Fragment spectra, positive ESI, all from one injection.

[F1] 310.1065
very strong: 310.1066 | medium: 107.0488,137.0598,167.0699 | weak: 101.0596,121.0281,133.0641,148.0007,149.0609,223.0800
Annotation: Fragments with one fitting formula: 101.0596 C5H9O2+. Ranked ion formulas (unconfirmed): C10H20N3O6S+ (78% of fragment height). Elutes at 8.6 min.

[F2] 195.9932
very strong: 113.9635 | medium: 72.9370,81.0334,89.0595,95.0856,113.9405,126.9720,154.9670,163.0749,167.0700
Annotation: Likely inorganic or metal-containing ion. A better scan would help confirm this. Confidence 0.78. Elutes at 8.9 min.

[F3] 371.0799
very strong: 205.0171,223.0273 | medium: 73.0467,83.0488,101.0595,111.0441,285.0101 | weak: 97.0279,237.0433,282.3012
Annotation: Fragments with one fitting formula: 111.0441 C6H7O2+. Ranked ion formulas (unconfirmed): C17H15N4O4S+ (79% of fragment height). Elutes at 8.3 min.

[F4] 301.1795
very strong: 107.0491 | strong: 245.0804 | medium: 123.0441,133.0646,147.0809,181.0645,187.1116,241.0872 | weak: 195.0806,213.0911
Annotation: C19H25O3+; most likely C19H24O3 as [M+H]+. No structure assigned. Confidence 0.79. Elutes at 8.8 min.
Peak formulas, by exact mass: 107.0491 C7H7O+; 123.0441 C7H7O2+; 133.0646 C9H9O+; 147.0809 C10H11O+; 187.1116 C13H15O+; 213.0911 C14H13O2+ (C5H12O lost)
Chance of each structure for C19H24O3 [M+H]+: Centrolobol, Oc1ccc(CCCCC(O)CCc2ccc(O)cc2)cc1, p=0.20; not listed, p=0.80

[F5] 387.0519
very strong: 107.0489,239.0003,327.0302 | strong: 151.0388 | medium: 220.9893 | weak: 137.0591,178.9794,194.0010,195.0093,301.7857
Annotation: Mass differences fit C2H4O2 to 327.0302. Ranked ion formulas (unconfirmed): C13H16N4O6PS+ (89% of fragment height). Elutes at 8.3 min.

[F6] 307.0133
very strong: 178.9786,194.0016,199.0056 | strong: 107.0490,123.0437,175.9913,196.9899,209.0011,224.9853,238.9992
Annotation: Ranked ion formulas (unconfirmed): C11H7N4O5S+ (97% of fragment height). The first would be C11H6N4O5S as [M+H]+. Under C11H7N4O5S+: fragments: 224.9853 C9H5O5S+, 209.0011 C8H5N2O3S+, 196.9899 C8H5O4S+, 194.0016 C7H4N3O2S+. Elutes at 8.3 min.

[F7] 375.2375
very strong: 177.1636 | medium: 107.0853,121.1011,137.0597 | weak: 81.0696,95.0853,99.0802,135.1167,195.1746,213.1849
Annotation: [M+H]+ of C19H34O7; a weak lead is Tsangane L 3-glucoside, CC1=C(CCC(C)O)C(C)(C)CC(OC2OC(CO)C(O)C(O)C2O)C1 or something close to it. Class: Prenol lipids. Confidence 0.63. Elutes at 8.6 min.
Peak formulas, by exact mass: 95.0853 C7H11+; 99.0802 C6H11O+; 107.0853 C8H11+; 121.1011 C9H13+; 137.0597 C8H9O2+; 177.1636 C13H21+; 195.1746 C13H23O+; 213.1849 C13H25O2+
Chance of each structure for C19H34O7 [M+H]+: Tsangane L 3-glucoside, CC1=C(CCC(C)O)C(C)(C)CC(OC2OC(CO)C(O)C(O)C2O)C1, p=0.33; CC1=C(CCC(C)OC2OC(CO)C(O)C(O)C2O)C(C)(C)CC(O)C1, p=0.12; not listed, p=0.55

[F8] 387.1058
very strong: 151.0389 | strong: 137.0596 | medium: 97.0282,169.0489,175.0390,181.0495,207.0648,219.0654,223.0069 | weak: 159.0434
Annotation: Tentative composition C20H19O8+. A better scan would help confirm this. Confidence 0.80. Elutes at 8.3 min.
Peak formulas, by exact mass: 97.0282 C5H5O2+; 137.0596 C8H9O2+; 151.0389 C8H7O3+; 159.0434 C10H7O2+; 169.0489 C8H9O4+; 175.0390 C10H7O3+; 181.0495 C9H9O4+; 207.0648 C11H11O4+; 219.0654 C12H11O4+
Chance of each structure for C20H18O8 [M+H]+: COc1cc(C(=O)OCC#CCOC(=O)c2ccc(O)c(OC)c2)ccc1O, p=0.15; 3,4-bis(4-hydroxy-3-methoxybenzoyl)oxolan-2-one, COc1cc(C(=O)C2COC(=O)C2C(=O)c2ccc(O)c(OC)c2)ccc1O, p=0.03; not listed, p=0.82

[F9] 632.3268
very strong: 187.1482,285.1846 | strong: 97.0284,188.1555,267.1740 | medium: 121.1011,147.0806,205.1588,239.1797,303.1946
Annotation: Tentative composition C30H50NO13+. Confidence 0.63. Elutes at 8.9 min.
Peak formulas, by exact mass: 97.0284 C5H5O2+; 121.1011 C9H13+; 147.0806 C10H11O+; 187.1482 C14H19+; 188.1555 C14H20+•; 205.1588 C14H21O+; 239.1797 C18H23+; 267.1740 C19H23O+; 285.1846 C19H25O2+; 303.1946 C19H27O3+

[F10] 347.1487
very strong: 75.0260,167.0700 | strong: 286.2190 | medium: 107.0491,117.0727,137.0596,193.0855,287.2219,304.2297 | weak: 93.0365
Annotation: C19H23O6+; most likely C19H22O6 as [M+H]+. No structure assigned. Some main peaks are unassigned, so the spectrum may be mixed. Elutes at 8.9 min.

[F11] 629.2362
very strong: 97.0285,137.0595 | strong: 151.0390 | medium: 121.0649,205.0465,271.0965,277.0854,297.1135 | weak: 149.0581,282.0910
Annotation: Fragments with one fitting formula: 121.0649 C8H9O+, 97.0285 C5H5O2+. Elutes at 8.5 min.

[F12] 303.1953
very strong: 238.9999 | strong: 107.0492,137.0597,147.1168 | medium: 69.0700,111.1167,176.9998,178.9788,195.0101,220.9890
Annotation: Composition C19H27O3+; not identified further. Some main peaks are unassigned, so the spectrum may be mixed. Elutes at 8.5 min.

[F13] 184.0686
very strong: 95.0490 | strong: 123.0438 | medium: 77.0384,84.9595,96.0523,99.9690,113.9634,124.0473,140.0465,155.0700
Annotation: [M+H]+ of C9H10O4, probably Syringaldehyde, COc1cc(C=O)cc(OC)c1O. Class: Phenols. The selected precursor is its M+1 isotope peak. Confidence 0.75. Elutes at 8.5 min.

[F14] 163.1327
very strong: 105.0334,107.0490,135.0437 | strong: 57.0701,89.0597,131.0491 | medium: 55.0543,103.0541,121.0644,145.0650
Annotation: C8H19O3+; most likely C8H18O3 as [M+H]+. No structure assigned. Some main peaks are unassigned, so the spectrum may be mixed. Elutes at 8.9 min.

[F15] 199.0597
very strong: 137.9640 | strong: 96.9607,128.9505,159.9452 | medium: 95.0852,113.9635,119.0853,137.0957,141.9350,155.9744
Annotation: Composition C9H11O5+; not identified further. A better scan would help confirm this. Some main peaks are unassigned, so the spectrum may be mixed. Elutes at 8.4 min.

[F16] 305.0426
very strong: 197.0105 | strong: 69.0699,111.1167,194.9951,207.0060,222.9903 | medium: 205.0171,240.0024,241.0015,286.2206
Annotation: Fragments with one fitting formula: 69.0699 C5H9+. Elutes at 8.4 min.

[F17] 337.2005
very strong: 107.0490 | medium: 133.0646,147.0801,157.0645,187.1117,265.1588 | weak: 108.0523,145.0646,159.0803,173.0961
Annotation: Ranked ion formulas (unconfirmed): C19H29O5+ (90% of fragment height). Under C19H29O5+: peaks explained: 265.1588 C19H21O+, 187.1117 C13H15O+, 173.0961 C12H13O+, 159.0803 C11H11O+, 157.0645 C11H9O+, 147.0801 C10H11O+, 145.0646 C10H9O+, 133.0646 C9H9O+, 107.0490 C7H7O+. Elutes at 8.8 min.

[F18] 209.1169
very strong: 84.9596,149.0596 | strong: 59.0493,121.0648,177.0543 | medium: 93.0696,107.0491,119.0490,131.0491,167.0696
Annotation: C12H17O3+; most likely C12H16O3 as [M+H]+. No structure assigned. Confidence 0.72. Elutes at 8.3 min.
Peak formulas, by exact mass: 59.0493 C3H7O+; 93.0696 C7H9+; 107.0491 C7H7O+; 119.0490 C8H7O+ (C4H10O2 lost); 121.0648 C8H9O+ (C4H8O2 lost); 131.0491 C9H7O+ (C3H10O2 lost); 149.0596 C9H9O2+ (C3H8O lost); 167.0696 C9H11O3+ (C3H6 lost)

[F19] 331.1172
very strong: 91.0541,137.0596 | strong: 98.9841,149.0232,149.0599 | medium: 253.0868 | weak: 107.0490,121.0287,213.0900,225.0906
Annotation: C18H19O6+; most likely C18H18O6 as [M+H]+. No structure assigned. Confidence 0.87. Elutes at 8.7 min.
Peak formulas, by exact mass: 91.0541 C7H7+; 107.0490 C7H7O+; 121.0287 C7H5O2+; 137.0596 C8H9O2+; 149.0232 C8H5O3+; 149.0599 C9H9O2+; 213.0900 C14H13O2+; 225.0906 C15H13O2+; 253.0868 C16H13O3+ (C2H6O3 lost)

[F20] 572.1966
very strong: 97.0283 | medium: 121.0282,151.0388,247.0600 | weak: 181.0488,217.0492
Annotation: [M+NH4]+ of C25H30O14; a weak lead is COc1cc(C(=O)OCC2(O)COC(OC3C(Oc4ccc(O)cc4)OC(CO)C(O)C3O)C2O)ccc1O or something close to it. Confidence 0.52. Elutes at 8.3 min.
Peak formulas, by exact mass: 97.0283 C5H5O2+; 121.0282 C7H5O2+; 151.0388 C8H7O3+; 181.0488 C9H9O4+; 217.0492 C12H9O4+; 247.0600 C13H11O5+
Chance of each structure for C25H30O14 [M+NH4]+: COc1cc(C(=O)OCC2(O)COC(OC3C(Oc4ccc(O)cc4)OC(CO)C(O)C3O)C2O)ccc1O, p=0.15; COc1cc(OC2OC(CO)C(O)C(O)C2OC2OCC(O)(COC(=O)c3ccc(O)cc3)C2O)ccc1O, p=0.04; not listed, p=0.81

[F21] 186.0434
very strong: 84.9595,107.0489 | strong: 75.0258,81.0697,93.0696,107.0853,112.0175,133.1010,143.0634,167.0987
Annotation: Fragments with one fitting formula: 107.0853 C8H11+, 107.0489 C7H7O+, 81.0697 C6H9+. Elutes at 8.4 min.

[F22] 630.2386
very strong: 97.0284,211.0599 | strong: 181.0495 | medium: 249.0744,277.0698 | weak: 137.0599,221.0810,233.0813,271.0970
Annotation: [M+NH4]+ of C28H36O15; a weak lead is Eryciboside h, COc1cc(C(=O)OCC2(O)COC(OCC3OC(OCCc4ccc(O)cc4)C(O)C(O)C3O)C2O)cc(OC)c1O or something close to it. Class: Tannins. Confidence 0.52. Elutes at 8.8 min.
Peak formulas, by exact mass: 97.0284 C5H5O2+; 181.0495 C9H9O4+; 211.0599 C10H11O5+; 221.0810 C12H13O4+; 233.0813 C13H13O4+; 249.0744 C13H13O5+; 271.0970 C16H15O4+; 277.0698 C14H13O6+
Chance of each structure for C28H36O15 [M+NH4]+: COc1cc(C(=O)OCC2(O)COC(OC3C(OCCc4ccc(O)cc4)OC(CO)C(O)C3O)C2O)cc(OC)c1O, p=0.24; Eryciboside h, COc1cc(C(=O)OCC2(O)COC(OCC3OC(OCCc4ccc(O)cc4)C(O)C(O)C3O)C2O)cc(OC)c1O, p=0.19; not listed, p=0.57

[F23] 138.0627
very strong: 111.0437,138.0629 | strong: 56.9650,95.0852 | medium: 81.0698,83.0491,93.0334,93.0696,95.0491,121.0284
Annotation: No confident match or formula. Elutes at 8.4 min.

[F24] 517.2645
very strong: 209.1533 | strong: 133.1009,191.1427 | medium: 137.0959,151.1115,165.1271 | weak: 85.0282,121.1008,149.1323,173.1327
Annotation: [M+H]+ of C25H40O11; a weak lead is Eriojaposide B, CC1=CC(=O)CC(C)(C)C1C=CC(C)OC1OC(COC2OC(C)C(O)C(O)C2O)C(O)C(O)C1O or something close to it. Class: Fatty Acyls. Confidence 0.51. Elutes at 8.7 min.
Peak formulas, by exact mass: 85.0282 C4H5O2+; 121.1008 C9H13+; 133.1009 C10H13+; 137.0959 C9H13O+; 149.1323 C11H17+; 151.1115 C10H15O+; 165.1271 C11H17O+; 173.1327 C13H17+; 191.1427 C13H19O+; 209.1533 C13H21O2+

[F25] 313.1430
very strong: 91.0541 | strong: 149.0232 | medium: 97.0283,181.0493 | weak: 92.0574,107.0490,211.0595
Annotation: Likely Benzyl butyl phthalate, CCCCOC(=O)c1ccccc1C(=O)OCc1ccccc1 or a close isomer (C19H20O4, [M+H]+). Class: Benzene and substituted derivatives. Confidence 0.87. Elutes at 8.3 min.
Peak formulas, by exact mass: 91.0541 C7H7+; 97.0283 C5H5O2+; 149.0232 C8H5O3+; 181.0493 C9H9O4+
Chance of each structure for C19H20O4 [M+H]+: Benzyl butyl phthalate, CCCCOC(=O)c1ccccc1C(=O)OCc1ccccc1, p=0.38; 1-O-benzyl 2-O-(2-methylpropyl) benzene-1,2-dicarboxylate, CC(C)COC(=O)c1ccccc1C(=O)OCc1ccccc1, p=0.04; not listed, p=0.58

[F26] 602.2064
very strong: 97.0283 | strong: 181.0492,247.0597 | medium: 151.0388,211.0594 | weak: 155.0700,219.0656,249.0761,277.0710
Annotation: [M+NH4]+ of C26H32O15; a weak lead is COc1cc(OC2OC(CO)C(O)C(O)C2OC2OCC(O)(COC(=O)c3ccc(O)c(OC)c3)C2O)ccc1O or something close to it. Class: Tannins. Confidence 0.52. Elutes at 8.2 min.
Peak formulas, by exact mass: 97.0283 C5H5O2+; 151.0388 C8H7O3+; 181.0492 C9H9O4+; 211.0594 C10H11O5+; 247.0597 C13H11O5+
Chance of each structure for C26H32O15 [M+NH4]+: COc1cc(OC2OC(CO)C(O)C(O)C2OC2OCC(O)(COC(=O)c3ccc(O)c(OC)c3)C2O)ccc1O, p=0.21; COc1cc(C(=O)OCC2(O)COC(OC3C(Oc4ccc(O)cc4OC)OC(CO)C(O)C3O)C2O)ccc1O, p=0.14; COc1cc(OC2OC(COC3OCC(O)(COC(=O)c4ccc(O)c(OC)c4)C3O)C(O)C(O)C2O)ccc1O, p=0.04; not listed, p=0.61

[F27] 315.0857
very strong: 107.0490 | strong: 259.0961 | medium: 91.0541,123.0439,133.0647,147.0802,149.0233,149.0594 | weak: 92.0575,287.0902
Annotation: C17H15O6+; most likely C17H14O6 as [M+H]+. No structure assigned. Confidence 0.84. Elutes at 8.8 min.
Peak formulas, by exact mass: 91.0541 C7H7+; 107.0490 C7H7O+; 123.0439 C7H7O2+; 133.0647 C9H9O+; 147.0802 C10H11O+; 149.0233 C8H5O3+; 149.0594 C9H9O2+; 259.0961 C15H15O4+ (C2O2 lost); 287.0902 C16H15O5+ (CO lost)

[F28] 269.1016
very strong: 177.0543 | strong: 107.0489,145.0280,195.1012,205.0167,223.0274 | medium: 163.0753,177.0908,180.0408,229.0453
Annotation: Tentative composition C13H17O6+. Confidence 0.84. Elutes at 8.3 min.
Peak formulas, by exact mass: 107.0489 C7H7O+; 145.0280 C9H5O2+; 163.0753 C10H11O2+; 177.0543 C10H9O3+ (C3H8O3 lost); 177.0908 C11H13O2+ (C2H4O4 lost); 180.0408 C9H8O4+•; 195.1012 C11H15O3+ (C2H2O3 lost)

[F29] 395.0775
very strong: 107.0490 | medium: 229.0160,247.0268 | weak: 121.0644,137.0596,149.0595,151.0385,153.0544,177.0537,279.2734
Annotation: Fragments with one fitting formula: 107.0490 C7H7O+. Ranked ion formulas (unconfirmed): C18H19O8S+ (82% of fragment height); C16H20NaO8S+ (82% of fragment height). Elutes at 8.4 min.

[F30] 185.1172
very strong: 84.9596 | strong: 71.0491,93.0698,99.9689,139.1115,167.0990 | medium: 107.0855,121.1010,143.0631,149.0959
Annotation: Composition C10H17O3+; not identified further. Some main peaks are unassigned, so the spectrum may be mixed. Elutes at 8.8 min.

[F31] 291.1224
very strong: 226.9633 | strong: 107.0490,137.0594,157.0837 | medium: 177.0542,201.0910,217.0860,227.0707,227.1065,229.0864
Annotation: C16H19O5+; most likely C16H18O5 as [M+H]+. No structure assigned. Confidence 0.88. Elutes at 8.9 min.
Peak formulas, by exact mass: 107.0490 C7H7O+; 137.0594 C8H9O2+; 177.0542 C10H9O3+; 201.0910 C13H13O2+ (C3H6O3 lost); 217.0860 C13H13O3+ (C3H6O2 lost); 227.0707 C14H11O3+ (C2H8O2 lost); 227.1065 C15H15O2+ (CH2O2 + H2O lost); 229.0864 C14H13O3+ (C2H6O2 lost)

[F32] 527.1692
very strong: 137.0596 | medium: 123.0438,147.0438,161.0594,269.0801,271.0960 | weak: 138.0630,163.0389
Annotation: Fragments with one fitting formula: 123.0438 C7H7O2+. Ranked ion formulas (unconfirmed): C23H31N2O10S+ (98% of fragment height). Elutes at 8.7 min.

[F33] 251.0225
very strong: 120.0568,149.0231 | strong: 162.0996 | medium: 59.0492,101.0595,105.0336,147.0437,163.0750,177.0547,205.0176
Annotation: Mass differences fit CH2O2 to 205.0176. Fragments with one fitting formula: 59.0492 C3H7O+. Elutes at 8.3 min.

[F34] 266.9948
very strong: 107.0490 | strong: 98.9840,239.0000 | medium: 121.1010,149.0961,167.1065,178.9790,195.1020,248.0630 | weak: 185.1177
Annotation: Mass differences fit CO to 239.0000. Elutes at 8.3 min.

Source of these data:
Organisms in the study include: Aspergillaceae sp., Meruliaceae sp.
Acquired on: Q Exactive Plus
Study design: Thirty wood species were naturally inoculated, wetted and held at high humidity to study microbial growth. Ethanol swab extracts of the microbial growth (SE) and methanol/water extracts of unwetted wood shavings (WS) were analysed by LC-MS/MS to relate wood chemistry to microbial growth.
Run details: material: unwetted wood shavings; extract: 50/50 methanol/water
Project: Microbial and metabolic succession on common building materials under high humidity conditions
Tags: metabolomics, built environment, wood
MassIVE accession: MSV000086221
